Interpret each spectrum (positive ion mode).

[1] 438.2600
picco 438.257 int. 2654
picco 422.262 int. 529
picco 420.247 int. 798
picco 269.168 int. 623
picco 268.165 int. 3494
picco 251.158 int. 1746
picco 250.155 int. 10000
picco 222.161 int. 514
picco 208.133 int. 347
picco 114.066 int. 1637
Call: Fragments with one fitting formula: 114.066 C4H8N3O+. Candidate ion formulas, none certain: C22H36N3O6+ (score 0.48, explains 71%). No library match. Eluted at 204 s.

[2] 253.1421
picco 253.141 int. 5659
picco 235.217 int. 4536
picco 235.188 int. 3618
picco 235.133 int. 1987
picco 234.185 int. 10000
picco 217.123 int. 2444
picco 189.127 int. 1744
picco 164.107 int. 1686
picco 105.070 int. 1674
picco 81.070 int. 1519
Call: Mass differences fit H2O to 235.133, 2 H2O to 217.123, CH2O2 + H2O to 189.127. Fragments with one fitting formula: 105.070 C8H9+, 81.070 C6H9+. Formula: undetermined. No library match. Eluted at 198 s.

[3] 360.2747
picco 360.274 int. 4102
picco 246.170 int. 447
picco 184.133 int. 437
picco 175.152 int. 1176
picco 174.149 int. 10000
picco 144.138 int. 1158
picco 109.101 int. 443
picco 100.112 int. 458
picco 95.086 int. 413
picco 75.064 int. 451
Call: Candidate ion formulas, none certain: C19H38NO5+ (score 0.74, explains 85%). Assuming C19H38NO5+: fragments: 246.170 C12H24NO4+, 184.133 C10H18NO2+, 174.149 C9H20NO2+, 144.138 C8H18NO+, 109.101 C8H13+, 100.112 C6H14N+, 95.086 C7H11+. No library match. Eluted at 192 s.

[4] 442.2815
picco 277.216 int. 3958 [C18H29O2+]
picco 273.217 int. 5063
picco 158.081 int. 3020 [C7H12NO3+]
picco 148.060 int. 10000 [C5H10NO4+]
picco 130.050 int. 8257 [C5H8NO3+]
picco 114.066 int. 3464
picco 102.055 int. 6699 [C4H8NO2+]
picco 86.097 int. 6406 [C5H12N+]
picco 84.081 int. 2817 [C5H10N+]
picco 84.045 int. 6772 [C4H6NO+]
Call: Likely formula C23H39NO7 ([M+H]+, ion C23H40NO7+). Estimated probability 0.76. Eluted at 201 s.

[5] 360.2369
picco 300.252 int. 2876
picco 246.170 int. 9510 [C12H24NO4+]
picco 174.149 int. 6046 [C9H20NO2+]
picco 173.117 int. 2995 [C9H17O3+]
picco 158.117 int. 3112 [C8H16NO2+]
picco 146.117 int. 4638 [C7H16NO2+]
picco 144.138 int. 3702 [C8H18NO+]
picco 100.040 int. 10000 [C4H6NO2+]
picco 95.086 int. 3846 [C7H11+]
picco 81.070 int. 2961 [C6H9+]
Call: Ion formula probably C18H34NO6+. A better scan would help confirm this. Estimated probability 0.72. Eluted at 197 s.

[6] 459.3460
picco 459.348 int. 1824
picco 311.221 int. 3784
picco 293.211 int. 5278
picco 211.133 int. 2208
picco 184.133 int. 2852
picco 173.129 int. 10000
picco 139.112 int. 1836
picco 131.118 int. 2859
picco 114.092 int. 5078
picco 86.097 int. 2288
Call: Fragments with one fitting formula: 173.129 C8H17N2O2+, 139.112 C9H15O+, 131.118 C6H15N2O+, 114.092 C6H12NO+, 86.097 C5H12N+. Often a marker: 86.097 (leucine or isoleucine immonium); isomers are possible. Formula: undetermined. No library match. Eluted at 196 s.

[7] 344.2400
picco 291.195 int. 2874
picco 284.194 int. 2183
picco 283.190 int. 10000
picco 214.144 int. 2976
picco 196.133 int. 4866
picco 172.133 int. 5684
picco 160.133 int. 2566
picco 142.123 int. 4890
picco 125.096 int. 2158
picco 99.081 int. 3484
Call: Fragments with one fitting formula: 142.123 C8H16NO+, 99.081 C6H11O+. Formula: undetermined. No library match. Eluted at 196 s.

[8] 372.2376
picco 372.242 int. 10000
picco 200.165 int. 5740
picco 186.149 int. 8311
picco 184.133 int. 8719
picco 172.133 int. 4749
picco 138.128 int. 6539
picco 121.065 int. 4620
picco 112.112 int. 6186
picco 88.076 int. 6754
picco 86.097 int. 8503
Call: Candidate ion formulas, none certain: C19H34NO6+ (score 0.72, explains 87%). Assuming C19H34NO6+: peaks explained: 200.165 C11H22NO2+, 186.149 C10H20NO2+, 184.133 C10H18NO2+, 172.133 C9H18NO2+, 121.065 C8H9O+. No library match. Eluted at 194 s.

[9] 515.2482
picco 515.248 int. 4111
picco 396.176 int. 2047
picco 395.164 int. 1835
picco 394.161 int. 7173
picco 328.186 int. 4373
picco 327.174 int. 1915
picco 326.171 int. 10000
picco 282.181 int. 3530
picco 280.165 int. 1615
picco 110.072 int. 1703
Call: Fragments with one fitting formula: 110.072 C5H8N3+. Often a marker: 110.072 (histidine immonium); isomers are possible. Formula: undetermined. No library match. Eluted at 197 s.

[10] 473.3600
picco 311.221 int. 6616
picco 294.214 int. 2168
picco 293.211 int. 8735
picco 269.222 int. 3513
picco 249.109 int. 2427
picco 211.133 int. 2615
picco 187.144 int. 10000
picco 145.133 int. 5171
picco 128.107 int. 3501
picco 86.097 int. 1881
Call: Fragments with one fitting formula: 128.107 C7H14NO+, 86.097 C5H12N+. Often a marker: 86.097 (leucine or isoleucine immonium); isomers are possible. Formula: undetermined. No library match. Eluted at 199 s.

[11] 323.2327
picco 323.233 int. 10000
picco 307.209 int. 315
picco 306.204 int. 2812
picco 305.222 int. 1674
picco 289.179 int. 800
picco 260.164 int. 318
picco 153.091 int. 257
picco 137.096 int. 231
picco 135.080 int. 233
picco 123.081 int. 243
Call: Ion formula probably C18H31N2O3+. Eluted at 202 s.

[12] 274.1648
picco 274.165 int. 10000 [C13H24NO5+ (precursor)]
picco 257.190 int. 495
picco 177.127 int. 428 [C12H17O+]
picco 174.076 int. 820 [C7H12NO4+]
picco 161.096 int. 375 [C11H13O+]
picco 159.117 int. 358 [C12H15+]
picco 105.070 int. 625 [C8H9+]
picco 102.055 int. 461
picco 95.086 int. 406 [C7H11+]
picco 81.070 int. 953 [C6H9+]
Call: Ion formula probably C13H24NO5+. The call may need more than this one scan. Estimated probability 0.57. Eluted at 192 s.

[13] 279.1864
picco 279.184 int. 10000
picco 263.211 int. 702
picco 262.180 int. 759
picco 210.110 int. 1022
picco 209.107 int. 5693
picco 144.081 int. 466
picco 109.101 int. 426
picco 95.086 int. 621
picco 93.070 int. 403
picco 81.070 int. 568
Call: Fragments with one fitting formula: 144.081 C10H10N+, 109.101 C8H13+, 95.086 C7H11+, 93.070 C7H9+, 81.070 C6H9+. Candidate ion formulas, none certain: C19H23N2+ (score 0.09, explains 62%). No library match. Eluted at 198 s.

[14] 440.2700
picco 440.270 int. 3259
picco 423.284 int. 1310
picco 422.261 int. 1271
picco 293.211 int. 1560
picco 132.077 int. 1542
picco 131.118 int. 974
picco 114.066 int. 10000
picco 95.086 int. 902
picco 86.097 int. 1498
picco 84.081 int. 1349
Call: Mass differences fit H2O to 422.261. Fragments with one fitting formula: 131.118 C6H15N2O+, 114.066 C4H8N3O+, 95.086 C7H11+, 86.097 C5H12N+, 84.081 C5H10N+. Formula: undetermined. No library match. Eluted at 195 s.

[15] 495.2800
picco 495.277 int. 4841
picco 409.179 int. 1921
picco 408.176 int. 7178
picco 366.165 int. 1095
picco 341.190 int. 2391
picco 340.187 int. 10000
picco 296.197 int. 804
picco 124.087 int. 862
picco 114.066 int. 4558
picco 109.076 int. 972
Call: Fragments with one fitting formula: 124.087 C6H10N3+, 114.066 C4H8N3O+, 109.076 C6H9N2+. Formula: undetermined. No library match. Eluted at 195 s.

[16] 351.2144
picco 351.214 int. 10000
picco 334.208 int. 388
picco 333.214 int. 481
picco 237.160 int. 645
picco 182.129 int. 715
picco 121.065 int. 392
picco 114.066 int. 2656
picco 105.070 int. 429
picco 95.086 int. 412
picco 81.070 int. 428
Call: Fragments with one fitting formula: 121.065 C8H9O+, 114.066 C4H8N3O+, 105.070 C8H9+, 95.086 C7H11+, 81.070 C6H9+. Formula: undetermined. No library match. Eluted at 204 s.

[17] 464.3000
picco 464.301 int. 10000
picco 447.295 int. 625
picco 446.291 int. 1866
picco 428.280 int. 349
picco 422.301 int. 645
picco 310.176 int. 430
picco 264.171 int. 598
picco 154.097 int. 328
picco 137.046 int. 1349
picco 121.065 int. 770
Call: Mass differences fit H2O to 446.291, 2 H2O to 428.280. Fragments with one fitting formula: 154.097 C7H12N3O+, 137.046 C5H5N4O+, 121.065 C8H9O+. Formula: undetermined. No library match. Eluted at 201 s.

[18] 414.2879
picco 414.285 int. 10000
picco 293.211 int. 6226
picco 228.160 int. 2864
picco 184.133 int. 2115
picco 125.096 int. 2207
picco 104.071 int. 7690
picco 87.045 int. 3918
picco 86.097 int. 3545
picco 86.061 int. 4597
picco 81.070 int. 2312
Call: Fragments with one fitting formula: 104.071 C4H10NO2+, 87.045 C4H7O2+, 86.097 C5H12N+, 86.061 C4H8NO+, 81.070 C6H9+. Often a marker: 86.097 (leucine or isoleucine immonium); isomers are possible. Formula: undetermined. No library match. Eluted at 194 s.

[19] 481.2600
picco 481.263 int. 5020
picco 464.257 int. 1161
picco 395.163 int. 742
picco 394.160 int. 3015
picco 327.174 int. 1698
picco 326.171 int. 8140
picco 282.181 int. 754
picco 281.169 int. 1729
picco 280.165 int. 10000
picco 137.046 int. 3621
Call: Fragments with one fitting formula: 137.046 C5H5N4O+. Formula: undetermined. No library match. Eluted at 201 s.

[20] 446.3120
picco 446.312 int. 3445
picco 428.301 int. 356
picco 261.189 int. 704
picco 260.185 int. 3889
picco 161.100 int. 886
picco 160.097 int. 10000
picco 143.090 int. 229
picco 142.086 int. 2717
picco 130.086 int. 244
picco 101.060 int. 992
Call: Candidate ion formulas, none certain: C23H44NO7+ (score 0.85, explains 83%). If right, neutral C23H43NO7, [M+H]+. Assuming C23H44NO7+: fragment formulas: 260.185 C13H26NO4+, 160.097 C7H14NO3+, 142.086 C7H12NO2+, 101.060 C5H9O2+. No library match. Eluted at 200 s.

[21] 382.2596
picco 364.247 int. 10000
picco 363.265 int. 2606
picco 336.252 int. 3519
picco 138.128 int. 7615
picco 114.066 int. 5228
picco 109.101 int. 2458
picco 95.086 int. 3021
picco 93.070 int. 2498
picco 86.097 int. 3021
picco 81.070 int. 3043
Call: Fragments with one fitting formula: 138.128 C9H16N+, 114.066 C4H8N3O+, 109.101 C8H13+, 95.086 C7H11+, 93.070 C7H9+, 86.097 C5H12N+, 81.070 C6H9+. Often a marker: 86.097 (leucine or isoleucine immonium); isomers are possible. Formula: undetermined. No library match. Eluted at 203 s.

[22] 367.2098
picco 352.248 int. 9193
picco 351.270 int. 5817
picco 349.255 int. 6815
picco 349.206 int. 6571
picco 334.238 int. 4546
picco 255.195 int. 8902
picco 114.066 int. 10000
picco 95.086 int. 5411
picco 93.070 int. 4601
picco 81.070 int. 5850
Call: Fragments with one fitting formula: 114.066 C4H8N3O+, 95.086 C7H11+, 93.070 C7H9+, 81.070 C6H9+. Formula: undetermined. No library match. Eluted at 201 s.

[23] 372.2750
picco 372.274 int. 1722 [C20H38NO5+ (precursor)]
picco 356.243 int. 1299 [C19H34NO5+]
picco 338.232 int. 1038 [C19H32NO4+]
picco 296.222 int. 828 [C17H30NO3+]
picco 187.152 int. 1282
picco 186.149 int. 10000 [C10H20NO2+]
picco 168.138 int. 819 [C10H18NO+]
picco 98.060 int. 1438 [C5H8NO+]
picco 88.076 int. 1356 [C4H10NO+]
picco 86.061 int. 826 [C4H8NO+]
Call: Ion formula probably C20H38NO5+. A better scan would help confirm this. Estimated probability 0.62. Eluted at 204 s.

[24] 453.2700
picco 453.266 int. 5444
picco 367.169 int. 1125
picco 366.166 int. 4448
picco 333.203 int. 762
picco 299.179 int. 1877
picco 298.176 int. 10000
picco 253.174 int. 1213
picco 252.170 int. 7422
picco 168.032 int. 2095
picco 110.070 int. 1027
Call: Candidate ion formulas, none certain: C22H37N4O6+ (score 0.72, explains 70%). If right, neutral C22H36N4O6, [M+H]+. Assuming C22H37N4O6+: fragment formulas: 366.166 C17H24N3O6+, 333.203 C15H29N2O6+, 298.176 C14H24N3O4+, 252.170 C13H22N3O2+. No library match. Eluted at 197 s.

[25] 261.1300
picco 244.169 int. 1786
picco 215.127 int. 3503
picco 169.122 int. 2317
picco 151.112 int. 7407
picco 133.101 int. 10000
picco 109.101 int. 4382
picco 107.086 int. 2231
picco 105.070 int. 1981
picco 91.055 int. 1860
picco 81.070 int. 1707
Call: Fragments with one fitting formula: 151.112 C10H15O+, 109.101 C8H13+, 107.086 C8H11+, 105.070 C8H9+, 91.055 C7H7+, 81.070 C6H9+. Often a marker: 91.055 (benzyl or tropylium); isomers are possible. Candidate ion formulas, none certain: C16H21OS+ (score 0.12, explains 65%). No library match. Eluted at 196 s.

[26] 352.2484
picco 352.247 int. 10000 [C20H34NO4+ (precursor)]
picco 336.226 int. 475
picco 237.160 int. 249
picco 156.077 int. 250
picco 114.066 int. 1155
picco 110.072 int. 264
picco 105.070 int. 305 [C8H9+]
picco 95.086 int. 292 [C7H11+]
picco 93.070 int. 256 [C7H9+]
picco 81.070 int. 259 [C6H9+]
Call: Ion formula probably C20H34NO4+. Estimated probability 0.83. Eluted at 201 s.

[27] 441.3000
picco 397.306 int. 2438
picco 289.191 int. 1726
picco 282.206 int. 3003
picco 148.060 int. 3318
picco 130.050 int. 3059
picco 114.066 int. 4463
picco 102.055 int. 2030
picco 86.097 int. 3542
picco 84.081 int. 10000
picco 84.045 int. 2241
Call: Fragments with one fitting formula: 130.050 C5H8NO3+, 114.066 C4H8N3O+, 102.055 C4H8NO2+, 86.097 C5H12N+, 84.081 C5H10N+, 84.045 C4H6NO+. Often a marker: 86.097 (leucine or isoleucine immonium), 84.081 (lysine or pipecolate immonium), 84.045 (glutamate or glutamine fragment); isomers are possible. Formula: undetermined. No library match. Eluted at 204 s.

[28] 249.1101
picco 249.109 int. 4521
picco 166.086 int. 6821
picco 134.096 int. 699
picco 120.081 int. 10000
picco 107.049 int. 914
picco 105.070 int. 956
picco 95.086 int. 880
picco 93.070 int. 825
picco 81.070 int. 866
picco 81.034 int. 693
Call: Fragments with one fitting formula: 120.081 C8H10N+, 107.049 C7H7O+, 105.070 C8H9+, 95.086 C7H11+, 93.070 C7H9+, 81.070 C6H9+, 81.034 C5H5O+. Often a marker: 120.081 (phenylalanine immonium); isomers are possible. Formula: undetermined. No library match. Eluted at 205 s.

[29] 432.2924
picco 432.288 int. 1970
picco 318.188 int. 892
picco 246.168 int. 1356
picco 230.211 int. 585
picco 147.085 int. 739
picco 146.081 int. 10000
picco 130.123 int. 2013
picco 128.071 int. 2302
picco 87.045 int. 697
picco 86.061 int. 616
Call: Fragments with one fitting formula: 146.081 C6H12NO3+, 130.123 C7H16NO+, 128.071 C6H10NO2+, 87.045 C4H7O2+, 86.061 C4H8NO+. Formula: undetermined. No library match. Eluted at 204 s.

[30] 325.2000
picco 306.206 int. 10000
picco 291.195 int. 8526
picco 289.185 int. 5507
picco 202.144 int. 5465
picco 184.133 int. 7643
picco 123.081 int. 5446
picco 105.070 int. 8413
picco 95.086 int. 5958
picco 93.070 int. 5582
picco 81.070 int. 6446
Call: Fragments with one fitting formula: 123.081 C8H11O+, 105.070 C8H9+, 95.086 C7H11+, 93.070 C7H9+, 81.070 C6H9+. Formula: undetermined. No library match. Eluted at 193 s.

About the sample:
Organism listed for the study: Homo sapiens
Acquired on: Q Exactive
Preparation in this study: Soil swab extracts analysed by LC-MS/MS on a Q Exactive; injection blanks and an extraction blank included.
Study design: Soil collected beneath the left hip of two human corpses in a forensic decomposition study was sampled at multiple time points after placement. The design follows soil metabolite changes over days of decomposition, including before and after rupture.
Setting: pine forest
Time: 14 days since placement
Health: post rupture
Material: soil beneath corpse left hip
Treatment: corpse decomposition
Project: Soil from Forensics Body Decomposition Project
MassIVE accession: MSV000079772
